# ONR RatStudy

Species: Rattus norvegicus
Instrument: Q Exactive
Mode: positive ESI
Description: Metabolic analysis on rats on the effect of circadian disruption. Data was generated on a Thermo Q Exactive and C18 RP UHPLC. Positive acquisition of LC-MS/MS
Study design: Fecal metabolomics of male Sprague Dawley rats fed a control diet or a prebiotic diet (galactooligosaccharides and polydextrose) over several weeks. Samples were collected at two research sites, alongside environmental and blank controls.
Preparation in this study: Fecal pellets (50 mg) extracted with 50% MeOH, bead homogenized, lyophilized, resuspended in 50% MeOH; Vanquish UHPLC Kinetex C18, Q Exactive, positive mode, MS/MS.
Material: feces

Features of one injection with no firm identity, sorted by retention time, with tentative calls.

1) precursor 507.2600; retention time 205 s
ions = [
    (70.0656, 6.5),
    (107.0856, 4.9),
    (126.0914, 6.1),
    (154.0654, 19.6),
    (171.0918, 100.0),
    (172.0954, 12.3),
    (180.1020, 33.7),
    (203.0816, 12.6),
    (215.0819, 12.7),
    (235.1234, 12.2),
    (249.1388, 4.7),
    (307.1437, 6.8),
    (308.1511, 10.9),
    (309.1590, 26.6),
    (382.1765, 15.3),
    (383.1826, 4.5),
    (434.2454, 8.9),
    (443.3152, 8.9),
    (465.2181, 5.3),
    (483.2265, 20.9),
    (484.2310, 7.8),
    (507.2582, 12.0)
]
Best ion formula, uncertain: C28H35N4O5+.
Annotated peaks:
507.2582 = C28H35N4O5+ precursor
434.2454 = C26H32N3O3+ loss of C2H3NO2
382.1765 = C21H24N3O4+
309.1590 = C19H21N2O2+
308.1511 = C16H22NO5+
307.1437 = C19H19N2O2+
249.1388 = C17H17N2+
235.1234 = C16H15N2+
215.0819 = C12H11N2O2+
203.0816 = C11H11N2O2+
180.1020 = C10H14NO2+
171.0918 = C11H11N2+
154.0654 = C11H8N+
126.0914 = C7H12NO+
107.0856 = C8H11+
70.0656 = C4H8N+

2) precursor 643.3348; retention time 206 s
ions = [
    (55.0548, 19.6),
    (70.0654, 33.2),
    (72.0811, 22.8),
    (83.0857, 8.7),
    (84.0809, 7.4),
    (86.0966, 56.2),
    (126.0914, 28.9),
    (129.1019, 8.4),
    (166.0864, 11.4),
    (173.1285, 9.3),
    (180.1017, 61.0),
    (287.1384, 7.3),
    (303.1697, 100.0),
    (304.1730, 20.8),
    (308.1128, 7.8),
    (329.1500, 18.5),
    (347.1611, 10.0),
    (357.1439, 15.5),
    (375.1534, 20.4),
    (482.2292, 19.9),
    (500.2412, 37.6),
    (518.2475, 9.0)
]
Ion C33H47N4O9+, likely [M+H]+ of C33H46N4O9; structure open. This scan alone may not settle the call.
Annotated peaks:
518.2475 = C26H36N3O8+
482.2292 = C26H32N3O6+
357.1439 = C19H21N2O5+
347.1611 = C18H23N2O5+
329.1500 = C18H21N2O4+
308.1128 = C15H18NO6+
303.1697 = C17H23N2O3+
287.1384 = C16H19N2O3+
180.1017 = C10H14NO2+
173.1285 = C8H17N2O2+
166.0864 = C9H12NO2+
129.1019 = C6H13N2O+
126.0914 = C7H12NO+
86.0966 = C5H12N+
84.0809 = C5H10N+
83.0857 = C6H11+
72.0811 = C4H10N+
70.0654 = C4H8N+
55.0548 = C4H7+

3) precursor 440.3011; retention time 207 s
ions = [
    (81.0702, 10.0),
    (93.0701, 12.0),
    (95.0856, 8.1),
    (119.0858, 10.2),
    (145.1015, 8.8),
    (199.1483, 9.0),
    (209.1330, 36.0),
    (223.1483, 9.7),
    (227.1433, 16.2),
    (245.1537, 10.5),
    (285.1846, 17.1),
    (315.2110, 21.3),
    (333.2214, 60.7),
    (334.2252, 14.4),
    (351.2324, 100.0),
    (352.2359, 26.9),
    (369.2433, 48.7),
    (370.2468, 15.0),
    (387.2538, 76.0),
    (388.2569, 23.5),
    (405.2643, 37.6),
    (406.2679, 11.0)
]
Ion C24H42NO6+, likely [M+NH4]+ of C24H38O6; structure open.
Annotated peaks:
405.2643 = C24H37O5+ loss of H2O + NH3
387.2538 = C24H35O4+ loss of 2 H2O + NH3
369.2433 = C24H33O3+ loss of H9NO3
351.2324 = C24H31O2+ loss of H11NO4
227.1433 = C16H19O+
223.1483 = C17H19+
209.1330 = C16H17+
199.1483 = C15H19+
145.1015 = C11H13+
119.0858 = C9H11+
95.0856 = C7H11+
93.0701 = C7H9+
81.0702 = C6H9+
Chance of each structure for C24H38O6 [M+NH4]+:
CC(CCC(=O)O)C1CCC2C3C(=O)C(O)C4CC(O)CCC4(C)C3CC(O)C12C 0.15
CC(CCC(=O)O)C1CCC2C3C(O)CC4CC(O)CCC4(C)C3C(=O)C(O)C12C 0.11
CC(CCC(=O)O)C1CCC2C3C(O)CC4CC(=O)C(O)CC4(C)C3CC(O)C12C 0.05
not listed 0.69

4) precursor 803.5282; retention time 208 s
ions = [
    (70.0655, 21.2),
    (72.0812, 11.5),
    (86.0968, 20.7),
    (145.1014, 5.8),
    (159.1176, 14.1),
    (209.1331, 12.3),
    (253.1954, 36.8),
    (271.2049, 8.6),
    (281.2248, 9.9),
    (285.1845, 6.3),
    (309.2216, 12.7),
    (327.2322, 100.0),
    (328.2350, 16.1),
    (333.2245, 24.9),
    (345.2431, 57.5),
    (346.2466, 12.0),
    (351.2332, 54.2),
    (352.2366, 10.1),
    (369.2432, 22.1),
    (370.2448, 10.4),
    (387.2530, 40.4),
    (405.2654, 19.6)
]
Low-mass fragments fit 159.1176 C12H15+, 145.1014 C11H13+, 86.0968 C5H12N+, 72.0812 C4H10N+, 70.0655 C4H8N+. No formula scored well. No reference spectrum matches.

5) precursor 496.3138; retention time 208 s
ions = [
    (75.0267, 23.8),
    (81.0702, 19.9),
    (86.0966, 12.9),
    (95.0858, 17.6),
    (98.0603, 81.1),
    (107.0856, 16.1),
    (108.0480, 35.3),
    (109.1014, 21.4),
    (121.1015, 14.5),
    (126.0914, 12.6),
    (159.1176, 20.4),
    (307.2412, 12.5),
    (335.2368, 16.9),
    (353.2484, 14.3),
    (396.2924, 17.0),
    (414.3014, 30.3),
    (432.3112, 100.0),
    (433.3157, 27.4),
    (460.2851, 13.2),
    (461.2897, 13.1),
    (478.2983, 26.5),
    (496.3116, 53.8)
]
Low-mass fragments fit 159.1176 C12H15+, 121.1015 C9H13+, 109.1014 C8H13+, 107.0856 C8H11+, 95.0858 C7H11+, 86.0966 C5H12N+, 81.0702 C6H9+. No formula scored well. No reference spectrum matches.

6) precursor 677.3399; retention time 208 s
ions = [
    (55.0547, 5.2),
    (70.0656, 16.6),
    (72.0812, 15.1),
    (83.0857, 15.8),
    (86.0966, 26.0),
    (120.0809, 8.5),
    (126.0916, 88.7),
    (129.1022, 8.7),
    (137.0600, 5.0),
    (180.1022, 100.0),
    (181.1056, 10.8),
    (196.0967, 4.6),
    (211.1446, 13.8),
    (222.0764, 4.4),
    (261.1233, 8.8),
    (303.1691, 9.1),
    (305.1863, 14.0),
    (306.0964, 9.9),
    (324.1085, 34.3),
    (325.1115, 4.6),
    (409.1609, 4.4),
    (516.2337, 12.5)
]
Low-mass fragments fit 120.0809 C8H10N+, 86.0966 C5H12N+, 83.0857 C6H11+, 72.0812 C4H10N+, 70.0656 C4H8N+, 55.0547 C4H7+. No formula scored well. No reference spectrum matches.

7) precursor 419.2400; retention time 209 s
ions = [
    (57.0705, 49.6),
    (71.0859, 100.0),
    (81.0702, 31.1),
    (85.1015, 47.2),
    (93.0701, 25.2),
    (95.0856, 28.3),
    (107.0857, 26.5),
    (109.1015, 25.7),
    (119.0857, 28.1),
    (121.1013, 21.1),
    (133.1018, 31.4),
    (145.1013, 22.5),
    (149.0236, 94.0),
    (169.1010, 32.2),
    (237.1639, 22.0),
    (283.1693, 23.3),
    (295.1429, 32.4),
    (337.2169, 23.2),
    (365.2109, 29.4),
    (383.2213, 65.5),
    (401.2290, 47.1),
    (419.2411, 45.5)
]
Precursor loses H2O to 401.2290. Low-mass fragments fit 169.1010 C13H13+, 145.1013 C11H13+, 133.1018 C10H13+, 121.1013 C9H13+, 119.0857 C9H11+, 109.1015 C8H13+, 107.0857 C8H11+, 95.0856 C7H11+, 93.0701 C7H9+, 85.1015 C6H13+, 81.0702 C6H9+, 71.0859 C5H11+, 57.0705 C4H9+. No formula scored well. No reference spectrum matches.

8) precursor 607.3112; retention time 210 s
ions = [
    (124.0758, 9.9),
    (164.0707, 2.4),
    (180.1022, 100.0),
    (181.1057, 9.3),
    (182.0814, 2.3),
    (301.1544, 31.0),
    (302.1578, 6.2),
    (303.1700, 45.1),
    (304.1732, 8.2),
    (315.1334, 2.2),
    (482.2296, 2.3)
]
Best ion formula, uncertain: C33H43N4O7+. Likely class: Tetrapyrroles and derivatives.
Annotated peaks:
303.1700 = C17H23N2O3+
301.1544 = C17H21N2O3+
180.1022 = C10H14NO2+
124.0758 = C7H10NO+
